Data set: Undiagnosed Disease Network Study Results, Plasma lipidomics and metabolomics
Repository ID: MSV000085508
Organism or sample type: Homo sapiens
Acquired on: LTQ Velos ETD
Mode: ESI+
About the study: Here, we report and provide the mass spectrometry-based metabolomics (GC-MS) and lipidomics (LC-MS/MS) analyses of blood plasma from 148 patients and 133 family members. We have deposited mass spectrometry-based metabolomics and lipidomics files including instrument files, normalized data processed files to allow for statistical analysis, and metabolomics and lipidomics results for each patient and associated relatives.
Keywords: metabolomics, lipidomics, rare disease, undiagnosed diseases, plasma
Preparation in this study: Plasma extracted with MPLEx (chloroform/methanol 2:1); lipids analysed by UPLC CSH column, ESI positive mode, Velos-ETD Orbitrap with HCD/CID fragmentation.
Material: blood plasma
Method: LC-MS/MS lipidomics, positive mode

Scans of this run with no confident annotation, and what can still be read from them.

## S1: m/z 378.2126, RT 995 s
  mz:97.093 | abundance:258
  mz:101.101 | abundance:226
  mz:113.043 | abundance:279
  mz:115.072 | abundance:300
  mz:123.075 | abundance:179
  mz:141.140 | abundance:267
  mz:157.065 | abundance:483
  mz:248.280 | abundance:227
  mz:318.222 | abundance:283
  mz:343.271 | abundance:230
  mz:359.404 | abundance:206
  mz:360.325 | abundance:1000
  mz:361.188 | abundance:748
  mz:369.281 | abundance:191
Mass differences fit NH3 to 361.188.

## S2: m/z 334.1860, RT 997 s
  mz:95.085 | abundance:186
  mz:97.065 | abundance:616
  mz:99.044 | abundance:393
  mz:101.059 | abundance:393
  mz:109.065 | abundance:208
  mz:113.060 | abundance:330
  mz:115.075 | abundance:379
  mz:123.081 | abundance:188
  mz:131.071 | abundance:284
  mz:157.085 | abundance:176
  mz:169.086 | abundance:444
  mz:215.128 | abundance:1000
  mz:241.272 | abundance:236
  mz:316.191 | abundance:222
Ion formula probably C15H28NO7+. This spectrum alone may not be enough to confirm it. Confidence 0.80.
Peak assignments: 215.128: C11H19O4+ | 169.086: C9H13O3+ | 157.085: C8H13O3+ | 131.071: C6H11O3+ | 123.081: C8H11O+ | 115.075: C6H11O2+ | 113.060: C6H9O2+ | 109.065: C7H9O+ | 101.059: C5H9O2+ | 99.044: C5H7O2+ | 97.065: C6H9O+ | 95.085: C7H11+

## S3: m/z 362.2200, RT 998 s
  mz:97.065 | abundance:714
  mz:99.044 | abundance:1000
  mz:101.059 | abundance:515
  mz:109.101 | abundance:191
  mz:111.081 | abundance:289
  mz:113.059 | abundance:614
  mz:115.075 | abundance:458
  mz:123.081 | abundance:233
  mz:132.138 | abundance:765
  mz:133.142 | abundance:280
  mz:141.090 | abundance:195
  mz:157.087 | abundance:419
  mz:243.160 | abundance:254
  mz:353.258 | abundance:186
By mass alone: 157.087 C8H13O3+, 132.138 C7H18NO+, 123.081 C8H11O+, 111.081 C7H11O+, 109.101 C8H13+.

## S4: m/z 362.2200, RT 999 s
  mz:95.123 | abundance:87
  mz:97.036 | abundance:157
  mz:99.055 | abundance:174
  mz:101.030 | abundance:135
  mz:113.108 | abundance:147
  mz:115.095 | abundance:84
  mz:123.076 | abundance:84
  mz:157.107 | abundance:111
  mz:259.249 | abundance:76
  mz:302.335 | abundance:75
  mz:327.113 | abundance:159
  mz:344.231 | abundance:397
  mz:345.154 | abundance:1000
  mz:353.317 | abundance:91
By mass alone: 113.108 C6H13N2+, 99.055 C4H7N2O+.

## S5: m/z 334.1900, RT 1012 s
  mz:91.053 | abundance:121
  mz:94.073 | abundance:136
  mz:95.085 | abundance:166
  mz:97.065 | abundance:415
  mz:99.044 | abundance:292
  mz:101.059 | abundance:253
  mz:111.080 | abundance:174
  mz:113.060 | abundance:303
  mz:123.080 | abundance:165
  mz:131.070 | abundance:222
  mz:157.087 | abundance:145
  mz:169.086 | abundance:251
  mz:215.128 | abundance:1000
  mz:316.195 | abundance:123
By mass alone: 157.087 C8H13O3+, 131.070 C6H11O3+, 113.060 C6H9O2+, 99.044 C5H7O2+, 95.085 C7H11+.

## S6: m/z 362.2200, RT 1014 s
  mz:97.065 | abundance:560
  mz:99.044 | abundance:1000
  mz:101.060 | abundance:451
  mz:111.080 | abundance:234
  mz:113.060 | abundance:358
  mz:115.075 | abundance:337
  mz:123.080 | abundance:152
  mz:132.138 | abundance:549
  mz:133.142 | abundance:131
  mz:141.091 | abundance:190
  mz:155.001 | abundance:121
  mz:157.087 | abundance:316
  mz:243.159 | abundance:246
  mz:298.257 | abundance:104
By mass alone: 157.087 C8H13O3+, 141.091 C8H13O2+, 132.138 C7H18NO+, 115.075 C6H11O2+, 113.060 C6H9O2+, 111.080 C7H11O+, 101.060 C5H9O2+, 99.044 C5H7O2+, 97.065 C6H9O+.

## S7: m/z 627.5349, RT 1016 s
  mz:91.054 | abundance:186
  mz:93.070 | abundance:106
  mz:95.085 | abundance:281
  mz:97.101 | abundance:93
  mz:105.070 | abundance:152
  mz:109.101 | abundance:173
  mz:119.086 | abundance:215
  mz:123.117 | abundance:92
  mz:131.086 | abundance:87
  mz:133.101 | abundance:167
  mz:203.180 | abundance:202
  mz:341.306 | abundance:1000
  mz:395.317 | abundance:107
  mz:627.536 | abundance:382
Ion formula probably C41H71O4+.
Peak assignments: 627.536: C41H71O4+ (precursor) | 395.317: C24H43O4+ | 341.306: C21H41O3+ | 203.180: C15H23+ | 133.101: C10H13+ | 131.086: C10H11+ | 123.117: C9H15+ | 119.086: C9H11+ | 109.101: C8H13+ | 105.070: C8H9+ | 97.101: C7H13+ | 95.085: C7H11+ | 93.070: C7H9+ | 91.054: C7H7+

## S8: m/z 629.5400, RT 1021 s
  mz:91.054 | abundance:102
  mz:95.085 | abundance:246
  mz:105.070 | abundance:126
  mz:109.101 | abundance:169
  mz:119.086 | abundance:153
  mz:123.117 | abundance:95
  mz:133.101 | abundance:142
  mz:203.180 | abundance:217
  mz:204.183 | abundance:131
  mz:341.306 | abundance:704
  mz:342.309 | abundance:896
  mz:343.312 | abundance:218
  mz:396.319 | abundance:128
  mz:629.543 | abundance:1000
By mass alone: 133.101 C10H13+, 123.117 C9H15+, 119.086 C9H11+, 109.101 C8H13+, 105.070 C8H9+, 95.085 C7H11+, 91.054 C7H7+.

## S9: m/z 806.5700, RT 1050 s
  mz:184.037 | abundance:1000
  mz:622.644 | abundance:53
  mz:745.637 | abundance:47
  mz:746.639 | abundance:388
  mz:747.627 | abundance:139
Ion C46H81NO8P+, likely [M+H]+ of C46H80NO8P; structure open. Class: Glycerophospholipids. Confidence 0.88.
Peak assignments: 184.037: C4H11NO5P+

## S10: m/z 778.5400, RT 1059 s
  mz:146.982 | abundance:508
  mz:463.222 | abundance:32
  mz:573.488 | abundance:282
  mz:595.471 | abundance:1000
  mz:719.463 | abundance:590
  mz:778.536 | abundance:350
Ion formula probably C42H78NNaO8P+. Class: Glycerophospholipids. Confidence 0.51.
Peak assignments: 778.536: C42H78NNaO8P+ (precursor) | 719.463: C39H69NaO8P+ (C3H9N lost) | 146.982: C2H5NaO4P+

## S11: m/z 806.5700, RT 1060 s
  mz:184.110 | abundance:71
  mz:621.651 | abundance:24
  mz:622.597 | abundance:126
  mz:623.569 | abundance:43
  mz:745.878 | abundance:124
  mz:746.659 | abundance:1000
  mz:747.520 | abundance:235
Ion formula probably C46H81NO8P+. This scan alone may not settle the call. Much of the strong signal is not assigned to this ion.

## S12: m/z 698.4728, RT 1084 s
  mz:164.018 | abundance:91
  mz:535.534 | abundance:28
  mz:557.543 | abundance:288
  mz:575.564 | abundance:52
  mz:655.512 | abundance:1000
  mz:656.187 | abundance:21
Composition C36H70NNaO8P+; not identified further. This scan alone may not settle the call. Much of the strong signal is not assigned to this ion.

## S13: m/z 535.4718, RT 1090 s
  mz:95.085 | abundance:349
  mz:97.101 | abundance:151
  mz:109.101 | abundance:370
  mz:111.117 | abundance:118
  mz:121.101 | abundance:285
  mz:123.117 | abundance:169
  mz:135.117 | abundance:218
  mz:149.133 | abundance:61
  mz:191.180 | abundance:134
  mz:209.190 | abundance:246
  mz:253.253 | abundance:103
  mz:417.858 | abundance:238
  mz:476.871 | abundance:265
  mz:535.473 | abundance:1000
Ion formula probably C34H63O4+. This scan alone may not settle the call. Confidence 0.73.
Peak assignments: 535.473: C34H63O4+ (precursor) | 253.253: C17H33O+ | 209.190: C14H25O+ | 191.180: C14H23+ | 149.133: C11H17+ | 135.117: C10H15+ | 123.117: C9H15+ | 121.101: C9H13+ | 111.117: C8H15+ | 109.101: C8H13+ | 97.101: C7H13+ | 95.085: C7H11+

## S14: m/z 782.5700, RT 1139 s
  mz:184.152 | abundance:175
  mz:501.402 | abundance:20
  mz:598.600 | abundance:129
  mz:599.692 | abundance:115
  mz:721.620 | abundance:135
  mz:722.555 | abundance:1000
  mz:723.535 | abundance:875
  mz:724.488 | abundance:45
Ion formula probably C44H81NO8P+.

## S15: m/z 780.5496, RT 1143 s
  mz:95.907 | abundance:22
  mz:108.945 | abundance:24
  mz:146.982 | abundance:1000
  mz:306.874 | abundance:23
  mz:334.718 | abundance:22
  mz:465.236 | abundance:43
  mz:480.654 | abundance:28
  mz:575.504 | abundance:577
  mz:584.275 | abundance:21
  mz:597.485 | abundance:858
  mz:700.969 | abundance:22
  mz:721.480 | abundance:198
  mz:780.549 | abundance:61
Ion C42H80NNaO8P+, likely [M+Na]+ of C42H80NO8P; structure open. Class: Glycerophospholipids. Confidence 0.83.
Peak assignments: 780.549: C42H80NNaO8P+ (precursor) | 721.480: C39H71NaO8P+ (C3H9N lost) | 575.504: C37H67O4+ | 146.982: C2H5NaO4P+
